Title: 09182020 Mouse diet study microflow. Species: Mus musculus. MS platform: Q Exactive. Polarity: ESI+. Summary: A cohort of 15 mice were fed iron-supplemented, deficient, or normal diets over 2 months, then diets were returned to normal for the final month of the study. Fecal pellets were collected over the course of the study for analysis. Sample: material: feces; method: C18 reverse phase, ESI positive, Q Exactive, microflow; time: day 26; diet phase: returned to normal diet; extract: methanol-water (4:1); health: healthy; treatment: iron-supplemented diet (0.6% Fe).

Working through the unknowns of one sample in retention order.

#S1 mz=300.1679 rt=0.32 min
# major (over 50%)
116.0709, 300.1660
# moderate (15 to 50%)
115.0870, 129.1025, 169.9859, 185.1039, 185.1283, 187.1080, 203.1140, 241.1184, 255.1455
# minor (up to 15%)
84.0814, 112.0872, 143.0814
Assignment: Low-mass fragments fit 143.0814 C6H11N2O2+, 129.1025 C6H13N2O+, 116.0709 C5H10NO2+, 115.0870 C5H11N2O+, 112.0872 C5H10N3+.

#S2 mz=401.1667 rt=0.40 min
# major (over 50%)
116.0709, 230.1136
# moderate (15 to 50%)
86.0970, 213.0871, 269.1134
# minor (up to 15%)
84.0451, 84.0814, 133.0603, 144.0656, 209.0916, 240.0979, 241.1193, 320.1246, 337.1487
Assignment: Ion formula probably C16H25N4O8+. Confidence 0.55.

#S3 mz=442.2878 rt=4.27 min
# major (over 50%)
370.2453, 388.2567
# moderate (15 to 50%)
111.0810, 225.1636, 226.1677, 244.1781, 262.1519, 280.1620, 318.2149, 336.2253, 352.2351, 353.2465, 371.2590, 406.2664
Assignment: Losses from the precursor: 3 H2O to 388.2567. Low-mass fragments fit 111.0810 C7H11O+.

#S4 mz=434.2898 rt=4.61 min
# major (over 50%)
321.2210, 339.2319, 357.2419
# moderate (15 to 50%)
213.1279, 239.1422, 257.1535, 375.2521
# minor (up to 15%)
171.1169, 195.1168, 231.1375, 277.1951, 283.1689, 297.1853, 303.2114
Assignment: C25H40NO5+; most likely C25H36O5 as [M+NH4]+. No structure assigned. Confidence 0.82.

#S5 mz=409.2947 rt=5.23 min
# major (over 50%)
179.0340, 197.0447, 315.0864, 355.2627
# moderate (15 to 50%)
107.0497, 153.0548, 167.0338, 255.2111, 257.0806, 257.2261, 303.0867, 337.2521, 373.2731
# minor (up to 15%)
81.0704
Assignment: C24H41O5+; most likely C24H40O5 as [M+H]+. No structure assigned. Likely class: Steroids and steroid derivatives. Confidence 0.98.

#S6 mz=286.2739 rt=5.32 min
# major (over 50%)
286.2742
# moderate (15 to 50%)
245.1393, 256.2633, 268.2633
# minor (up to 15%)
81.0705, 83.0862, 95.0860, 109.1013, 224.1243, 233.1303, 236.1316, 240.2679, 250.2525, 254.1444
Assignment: Losses from the precursor: H2O to 268.2633, CH2O to 256.2633, 2 H2O to 250.2525, CH2O2 to 240.2679. Peaks explained: 268.2633 C17H34NO+, 256.2633 C16H34NO+, 95.0860 C7H11+. C17H36NO2+; most likely C17H35NO2 as [M+H]+. No structure assigned. Confidence 0.81.
Possible structures for C17H35NO2 [M+H]+ (probability): 3-dehydro-15-methylhexadecasphinganine, CC(C)CCCCCCCCCCCC(=O)C(N)CO: 0.15; 2-amino-1-hydroxyheptadecan-3-one, CCCCCCCCCCCCCCC(=O)C(N)CO: 0.07; none of these: 0.78
